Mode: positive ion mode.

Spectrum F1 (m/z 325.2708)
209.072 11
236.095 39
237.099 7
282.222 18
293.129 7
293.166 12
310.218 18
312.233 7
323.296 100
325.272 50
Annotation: Tentative composition C18H38NaO3+. This ion alone may not settle the call. Some main peaks are unassigned, so the spectrum may be mixed. It comes off at 1837 s.

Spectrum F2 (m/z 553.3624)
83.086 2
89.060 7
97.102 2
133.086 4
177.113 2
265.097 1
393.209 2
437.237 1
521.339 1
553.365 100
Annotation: Losses from the precursor: CH4O to 521.339. Fragments with one fitting formula: 97.102 C7H13+, 89.060 C4H9O2+, 83.086 C6H11+. Commonly read as 89.060 (polyethylene glycol unit), though other structures fit. It comes off at 1952 s.

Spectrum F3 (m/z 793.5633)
89.060 1 C4H9O2+
101.071 1
117.091 1 C6H13O2+
247.087 1
339.288 1
405.136 2
406.139 1
793.567 100 C40H82NaO13+ (precursor)
Annotation: Ion C40H82NaO13+, likely [M+Na]+ of C40H82O13; structure open. This ion alone may not settle the call. It comes off at 1962 s.

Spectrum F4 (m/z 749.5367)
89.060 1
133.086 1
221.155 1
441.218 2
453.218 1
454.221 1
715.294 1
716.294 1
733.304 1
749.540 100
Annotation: Tentative composition C38H78NaO12+. This ion alone may not settle the call. It comes off at 1972 s.

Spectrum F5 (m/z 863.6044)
89.060 1 C4H9O2+
133.086 1 C6H13O3+
863.609 100 C44H88NaO14+ (precursor)
Annotation: Ion C44H88NaO14+, likely [M+Na]+ of C44H88O14; structure open. This ion alone may not settle the call. It comes off at 1975 s.

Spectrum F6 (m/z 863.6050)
89.060 1 C4H9O2+
133.086 1 C6H13O3+
863.609 100 C44H88NaO14+ (precursor)
Annotation: Ion C44H88NaO14+, likely [M+Na]+ of C44H88O14; structure open. This ion alone may not settle the call. It comes off at 1976 s.

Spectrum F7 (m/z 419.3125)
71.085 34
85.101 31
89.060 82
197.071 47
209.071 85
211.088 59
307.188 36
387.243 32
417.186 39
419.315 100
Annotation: Tentative composition C24H44NaO4+. A better scan would help confirm this. Some main peaks are unassigned, so the spectrum may be mixed. It comes off at 2138 s.

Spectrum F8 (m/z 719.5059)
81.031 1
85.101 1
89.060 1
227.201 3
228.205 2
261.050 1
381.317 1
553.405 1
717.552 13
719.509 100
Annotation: Composition C40H72NaO9+; not identified further. This ion alone may not settle the call. It comes off at 2151 s.

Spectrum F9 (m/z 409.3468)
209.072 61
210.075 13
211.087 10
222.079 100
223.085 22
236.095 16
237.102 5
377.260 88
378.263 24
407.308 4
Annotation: Tentative composition C24H50NaOS+. This ion alone may not settle the call. Some main peaks are unassigned, so the spectrum may be mixed. It comes off at 2317 s.

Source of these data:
Organism: Pseudomonas aurantiaca
MS platform: maXis
Preparation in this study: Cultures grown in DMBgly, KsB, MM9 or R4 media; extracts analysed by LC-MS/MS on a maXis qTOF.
Strain: PB-St2
Study: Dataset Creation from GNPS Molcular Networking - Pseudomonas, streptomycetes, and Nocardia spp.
